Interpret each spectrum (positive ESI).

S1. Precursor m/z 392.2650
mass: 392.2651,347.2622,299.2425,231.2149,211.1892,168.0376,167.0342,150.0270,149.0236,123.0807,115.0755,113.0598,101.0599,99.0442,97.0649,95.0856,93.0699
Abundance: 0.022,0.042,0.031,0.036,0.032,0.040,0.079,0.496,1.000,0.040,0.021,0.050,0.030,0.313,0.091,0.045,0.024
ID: Low-mass fragments fit 113.0598 C6H9O2+, 99.0442 C5H7O2+, 97.0649 C6H9O+. No formula scored well. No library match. Observed at 426 s.

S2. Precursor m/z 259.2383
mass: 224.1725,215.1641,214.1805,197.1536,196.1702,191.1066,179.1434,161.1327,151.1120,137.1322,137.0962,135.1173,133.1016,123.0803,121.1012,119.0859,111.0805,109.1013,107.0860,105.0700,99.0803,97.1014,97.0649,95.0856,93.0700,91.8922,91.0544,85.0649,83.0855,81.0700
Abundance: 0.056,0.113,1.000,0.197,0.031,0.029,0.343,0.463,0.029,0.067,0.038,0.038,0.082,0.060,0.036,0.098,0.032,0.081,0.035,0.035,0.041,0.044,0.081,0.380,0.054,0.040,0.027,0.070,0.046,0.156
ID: Precursor loses C2H7N to 214.1805. Low-mass fragments fit 137.1322 C10H17+, 109.1013 C8H13+, 95.0856 C7H11+, 85.0649 C5H9O+, 81.0700 C6H9+. Tentative formulas, best first: C14H31N2O2+, score 0.10. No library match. Observed at 431 s.

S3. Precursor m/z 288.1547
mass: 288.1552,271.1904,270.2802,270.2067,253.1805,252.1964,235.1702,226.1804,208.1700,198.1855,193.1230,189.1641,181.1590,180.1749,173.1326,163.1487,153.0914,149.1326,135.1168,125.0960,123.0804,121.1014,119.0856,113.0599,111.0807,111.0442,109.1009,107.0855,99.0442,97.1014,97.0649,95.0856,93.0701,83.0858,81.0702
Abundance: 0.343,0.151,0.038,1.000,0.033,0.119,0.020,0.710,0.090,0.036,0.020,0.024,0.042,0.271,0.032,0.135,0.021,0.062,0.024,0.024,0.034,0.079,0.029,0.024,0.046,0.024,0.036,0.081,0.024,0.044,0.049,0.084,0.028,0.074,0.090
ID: Low-mass fragments fit 149.1326 C11H17+, 121.1014 C9H13+, 107.0855 C8H11+, 95.0856 C7H11+, 83.0858 C6H11+, 81.0702 C6H9+. No formula scored well. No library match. Observed at 435 s.

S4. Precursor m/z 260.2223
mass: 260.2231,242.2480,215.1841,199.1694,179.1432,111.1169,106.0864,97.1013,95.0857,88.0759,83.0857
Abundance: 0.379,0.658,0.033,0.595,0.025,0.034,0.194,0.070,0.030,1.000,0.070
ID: Ion C14H30NO3+, likely [M+H]+ of C14H29NO3; structure open. Likely class: Fatty Acyls. Observed at 435 s.
Chance of each structure for C14H29NO3 [M+H]+: N,N-bis(2-hydroxyethyl)decanamide, CCCCCCCCCC(=O)N(CCO)CCO 0.37; 2-(2-hydroxyethylamino)ethyl decanoate, CCCCCCCCCC(=O)OCCNCCO 0.08; not listed 0.55
Peaks: 260.2231 C14H30NO3+ (precursor); 199.1694 C12H23O2+ (loss of C2H7NO); 106.0864 C4H12NO2+ (loss of C10H18O); 97.1013 C7H13+ (loss of C7H17NO3); 88.0759 C4H10NO+ (loss of C10H20O2); 83.0857 C6H11+ (loss of C8H19NO3)

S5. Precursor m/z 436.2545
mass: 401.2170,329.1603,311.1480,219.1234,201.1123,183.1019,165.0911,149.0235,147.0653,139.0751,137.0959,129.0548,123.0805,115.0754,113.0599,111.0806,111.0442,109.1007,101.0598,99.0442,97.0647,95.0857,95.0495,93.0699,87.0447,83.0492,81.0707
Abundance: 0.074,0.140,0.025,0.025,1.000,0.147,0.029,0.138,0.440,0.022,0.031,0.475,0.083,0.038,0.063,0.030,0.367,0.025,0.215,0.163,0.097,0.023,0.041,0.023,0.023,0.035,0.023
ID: [M+NH4]+ of C20H34O9, probably (AA-BD)2 linear, O=C(O)CCCCC(=O)OCCCCOC(=O)CCCCC(=O)OCCCCO. Observed at 436 s.
Chance of each structure for C20H34O9 [M+NH4]+: (AA-BD)2 linear, O=C(O)CCCCC(=O)OCCCCOC(=O)CCCCC(=O)OCCCCO 0.80; not listed 0.20
Peaks: 401.2170 C20H33O8+ (loss of H2O + NH3); 201.1123 C10H17O4+; 183.1019 C10H15O3+; 149.0235 C8H5O3+; 147.0653 C6H11O4+ (piece *OC(=O)CCCCC(=O)O); 129.0548 C6H9O3+; 123.0805 C8H11O+; 113.0599 C6H9O2+; 111.0442 C6H7O2+; 101.0598 C5H9O2+ (piece *CCCCC(=O)O); 99.0442 C5H7O2+; 97.0647 C6H9O+; 95.0495 C6H7O+

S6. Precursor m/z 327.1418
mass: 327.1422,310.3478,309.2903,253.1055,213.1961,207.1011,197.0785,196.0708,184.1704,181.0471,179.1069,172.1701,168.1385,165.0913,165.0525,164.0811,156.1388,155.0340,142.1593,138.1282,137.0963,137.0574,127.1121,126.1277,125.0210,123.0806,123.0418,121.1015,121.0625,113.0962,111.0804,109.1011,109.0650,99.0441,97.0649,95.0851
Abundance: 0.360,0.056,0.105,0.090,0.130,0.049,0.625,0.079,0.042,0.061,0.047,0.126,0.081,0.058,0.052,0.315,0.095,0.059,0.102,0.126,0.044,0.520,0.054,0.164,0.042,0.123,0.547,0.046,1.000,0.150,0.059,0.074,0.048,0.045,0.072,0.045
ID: Ion C14H24NaO7+, likely [M+Na]+ of C14H24O7; structure open. Observed at 436 s.
Peaks: 327.1422 C14H24NaO7+ (precursor); 253.1055 C11H18NaO5+ (loss of C3H6O2); 207.1011 C12H15O3+ (loss of C2H9NaO4); 197.0785 C8H14NaO4+ (loss of C6H10O3); 181.0471 C7H10NaO4+ (loss of C7H14O3); 179.1069 C11H15O2+ (loss of C3H9NaO5); 165.0913 C10H13O2+ (loss of C4H11NaO5); 165.0525 C7H10NaO3+ (loss of C7H14O4); 155.0340 C7H7O4+ (loss of C7H17NaO3); 137.0963 C9H13O+ (loss of C5H11NaO6); 137.0574 C6H10NaO2+ (loss of C8H14O5); 127.1121 C8H15O+; 125.0210 C4H6NaO3+; 123.0806 C8H11O+; 123.0418 C5H8NaO2+; 121.1015 C9H13+; 121.0625 C6H10NaO+; 113.0962 C7H13O+; 111.0804 C7H11O+; 109.1011 C8H13+; 109.0650 C7H9O+; 99.0441 C5H7O2+; 97.0649 C6H9O+; 95.0851 C7H11+

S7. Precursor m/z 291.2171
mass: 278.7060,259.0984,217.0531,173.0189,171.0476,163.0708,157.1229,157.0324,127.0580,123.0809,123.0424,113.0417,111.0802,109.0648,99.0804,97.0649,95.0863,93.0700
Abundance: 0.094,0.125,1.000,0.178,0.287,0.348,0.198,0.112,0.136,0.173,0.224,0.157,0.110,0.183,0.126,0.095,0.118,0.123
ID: Best ion formula, uncertain: C15H31O5+. Observed at 443 s.

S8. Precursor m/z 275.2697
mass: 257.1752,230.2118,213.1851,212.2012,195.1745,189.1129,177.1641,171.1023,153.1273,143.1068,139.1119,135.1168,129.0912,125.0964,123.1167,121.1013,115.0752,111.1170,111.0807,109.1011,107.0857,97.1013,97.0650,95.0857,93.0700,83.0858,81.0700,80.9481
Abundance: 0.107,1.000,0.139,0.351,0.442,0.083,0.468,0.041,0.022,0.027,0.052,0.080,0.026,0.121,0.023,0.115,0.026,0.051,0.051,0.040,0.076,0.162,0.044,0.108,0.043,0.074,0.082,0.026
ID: Precursor loses C2H7N to 230.2118. Low-mass fragments fit 111.1170 C8H15+, 97.1013 C7H13+, 83.0858 C6H11+. Tentative formulas, best first: C15H35N2O2+, score 0.09. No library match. Observed at 444 s.

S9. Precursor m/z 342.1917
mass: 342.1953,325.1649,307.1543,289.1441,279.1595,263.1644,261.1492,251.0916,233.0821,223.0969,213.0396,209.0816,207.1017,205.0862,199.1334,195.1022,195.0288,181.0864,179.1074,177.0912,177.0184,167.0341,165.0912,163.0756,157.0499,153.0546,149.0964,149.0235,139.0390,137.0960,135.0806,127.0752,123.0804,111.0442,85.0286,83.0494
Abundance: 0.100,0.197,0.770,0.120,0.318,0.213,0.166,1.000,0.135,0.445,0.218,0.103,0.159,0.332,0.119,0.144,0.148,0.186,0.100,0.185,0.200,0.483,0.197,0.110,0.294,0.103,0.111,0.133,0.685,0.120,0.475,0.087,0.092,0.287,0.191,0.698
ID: Ion C17H28NO6+, likely [M+NH4]+ of C17H24O6; structure open. Observed at 445 s.
Peaks: 342.1953 C17H28NO6+ (precursor); 325.1649 C17H25O6+ (loss of NH3); 307.1543 C17H23O5+ (loss of H2O + NH3); 289.1441 C17H21O4+ (loss of 2 H2O + NH3); 279.1595 C16H23O4+ (loss of CH5NO2); 263.1644 C16H23O3+ (loss of CH5NO3); 261.1492 C16H21O3+ (loss of CH7NO3); 223.0969 C12H15O4+ (loss of C5H13NO2); 213.0396 C9H9O6+ (loss of C8H19N); 209.0816 C11H13O4+ (loss of C6H15NO2); 207.1017 C12H15O3+ (loss of C5H13NO3); 199.1334 C11H19O3+ (loss of C6H9NO3); 195.1022 C11H15O3+ (loss of C6H13NO3); 181.0864 C10H13O3+ (loss of C7H15NO3); 179.1074 C11H15O2+ (loss of C6H13NO4); 177.0912 C11H13O2+ (loss of C6H15NO4); 177.0184 C9H5O4+ (loss of C8H23NO2); 167.0341 C8H7O4+ (loss of C9H21NO2); 165.0912 C10H13O2+ (loss of C7H15NO4); 163.0756 C10H11O2+ (loss of C7H17NO4); 157.0499 C7H9O4+ (loss of C10H19NO2); 153.0546 C8H9O3+ (loss of C9H19NO3); 149.0964 C10H13O+ (loss of C7H15NO5); 149.0235 C8H5O3+ (loss of C9H23NO3); 139.0390 C7H7O3+; 137.0960 C9H13O+; 135.0806 C9H11O+; 127.0752 C7H11O2+; 123.0804 C8H11O+; 111.0442 C6H7O2+; 85.0286 C4H5O2+; 83.0494 C5H7O+

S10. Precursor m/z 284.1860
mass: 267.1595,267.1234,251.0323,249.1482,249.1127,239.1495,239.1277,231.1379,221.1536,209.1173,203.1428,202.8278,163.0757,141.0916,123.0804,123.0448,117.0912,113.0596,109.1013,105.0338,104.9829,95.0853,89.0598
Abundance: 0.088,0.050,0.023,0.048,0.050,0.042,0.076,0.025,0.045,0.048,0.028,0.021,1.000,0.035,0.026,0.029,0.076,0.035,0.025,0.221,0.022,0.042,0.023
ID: Best ion formula, uncertain: C15H26NO4+. Some main peaks are unassigned, so the spectrum may be mixed. Observed at 447 s.

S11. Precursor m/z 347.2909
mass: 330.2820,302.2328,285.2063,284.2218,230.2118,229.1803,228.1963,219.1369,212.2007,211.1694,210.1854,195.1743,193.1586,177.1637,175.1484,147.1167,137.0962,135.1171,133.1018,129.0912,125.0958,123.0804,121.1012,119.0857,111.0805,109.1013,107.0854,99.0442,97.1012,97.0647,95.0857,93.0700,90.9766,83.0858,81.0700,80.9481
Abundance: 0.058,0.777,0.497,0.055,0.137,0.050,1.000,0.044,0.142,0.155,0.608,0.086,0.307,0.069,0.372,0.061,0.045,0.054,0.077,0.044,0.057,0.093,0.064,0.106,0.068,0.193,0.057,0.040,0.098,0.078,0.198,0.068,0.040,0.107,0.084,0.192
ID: Precursor loses C2H7N to 302.2328. Low-mass fragments fit 147.1167 C11H15+, 135.1171 C10H15+, 133.1018 C10H13+, 123.0804 C8H11O+, 121.1012 C9H13+, 119.0857 C9H11+, 111.0805 C7H11O+, 109.1013 C8H13+, 107.0854 C8H11+, 97.1012 C7H13+, 97.0647 C6H9O+, 95.0857 C7H11+, 93.0700 C7H9+, 83.0858 C6H11+, 81.0700 C6H9+. Tentative formulas, best first: C18H39N2O4+, score 0.13. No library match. Observed at 448 s.

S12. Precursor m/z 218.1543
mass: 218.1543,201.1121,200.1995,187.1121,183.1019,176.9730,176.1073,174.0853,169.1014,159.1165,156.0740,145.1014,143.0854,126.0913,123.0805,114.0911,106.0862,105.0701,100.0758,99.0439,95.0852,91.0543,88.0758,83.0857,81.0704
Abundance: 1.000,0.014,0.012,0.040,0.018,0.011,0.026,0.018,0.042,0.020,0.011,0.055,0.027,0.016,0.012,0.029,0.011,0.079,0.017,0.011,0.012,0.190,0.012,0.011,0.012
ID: Ion C14H20NO+, likely [M+H]+ of C14H19NO; structure open. Observed at 449 s.
Peaks: 218.1543 C14H20NO+ (precursor); 187.1121 C13H15O+ (loss of CH5N); 176.1073 C11H14NO+ (loss of C3H6); 169.1014 C13H13+ (loss of CH7NO); 159.1165 C12H15+ (loss of C2H5NO); 145.1014 C11H13+ (loss of C3H7NO); 143.0854 C11H11+ (loss of C3H9NO); 126.0913 C7H12NO+ (loss of C7H8); 123.0805 C8H11O+ (loss of C6H9N); 114.0911 C6H12NO+ (loss of C8H8); 105.0701 C8H9+ (loss of C6H11NO); 100.0758 C5H10NO+ (loss of C9H10); 95.0852 C7H11+ (loss of C7H9NO); 91.0543 C7H7+ (loss of C7H13NO); 88.0758 C4H10NO+ (loss of C10H10); 83.0857 C6H11+ (loss of C8H9NO); 81.0704 C6H9+ (loss of C8H11NO)

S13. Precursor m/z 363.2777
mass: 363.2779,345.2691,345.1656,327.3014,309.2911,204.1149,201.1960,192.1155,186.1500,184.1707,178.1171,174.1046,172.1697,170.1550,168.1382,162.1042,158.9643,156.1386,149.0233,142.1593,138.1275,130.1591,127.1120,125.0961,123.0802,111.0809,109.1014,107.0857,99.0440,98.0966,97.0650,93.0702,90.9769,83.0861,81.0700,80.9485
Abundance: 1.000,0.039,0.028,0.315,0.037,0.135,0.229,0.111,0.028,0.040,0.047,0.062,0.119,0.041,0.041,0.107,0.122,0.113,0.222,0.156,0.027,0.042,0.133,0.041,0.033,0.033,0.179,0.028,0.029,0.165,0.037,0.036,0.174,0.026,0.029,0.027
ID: Precursor loses HCl to 327.3014. Low-mass fragments fit 172.1697 C10H22NO+, 156.1386 C9H18NO+, 142.1593 C9H20N+, 138.1275 C9H16N+, 130.1591 C8H20N+, 127.1120 C8H15O+, 125.0961 C8H13O+, 111.0809 C7H11O+, 109.1014 C8H13+, 107.0857 C8H11+, 99.0440 C5H7O2+, 98.0966 C6H12N+, 97.0650 C6H9O+, 93.0702 C7H9+, 83.0861 C6H11+, 81.0700 C6H9+. No formula scored well. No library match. Observed at 449 s.

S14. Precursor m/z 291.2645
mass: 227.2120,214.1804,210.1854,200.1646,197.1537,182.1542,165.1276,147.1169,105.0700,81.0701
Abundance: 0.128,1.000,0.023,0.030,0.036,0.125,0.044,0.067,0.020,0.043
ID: Tentative formulas, best first: C15H35N2O3+, score 0.25. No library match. Observed at 450 s.

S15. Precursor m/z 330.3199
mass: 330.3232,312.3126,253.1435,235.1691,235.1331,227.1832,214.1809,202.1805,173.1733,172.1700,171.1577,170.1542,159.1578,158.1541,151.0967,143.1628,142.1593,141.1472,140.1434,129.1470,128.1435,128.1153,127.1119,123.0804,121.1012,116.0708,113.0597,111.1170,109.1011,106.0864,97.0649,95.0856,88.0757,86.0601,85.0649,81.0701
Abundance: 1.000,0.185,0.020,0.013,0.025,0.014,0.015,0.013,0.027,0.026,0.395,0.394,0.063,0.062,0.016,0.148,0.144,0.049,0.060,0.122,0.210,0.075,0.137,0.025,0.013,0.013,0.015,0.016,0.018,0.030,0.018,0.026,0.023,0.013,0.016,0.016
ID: Best ion formula, uncertain: C19H41N2O2+. The selected precursor is its M+1 isotope peak. Observed at 451 s.

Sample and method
Source given for the study: Ocean Environmental Samples
Instrument: Q Exactive
Study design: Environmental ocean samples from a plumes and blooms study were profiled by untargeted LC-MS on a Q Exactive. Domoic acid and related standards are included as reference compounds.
Method: Q Exactive LC-MS
Project: 220420 PlumesBlooms EnvMetabOrbi
Tags: Ocean
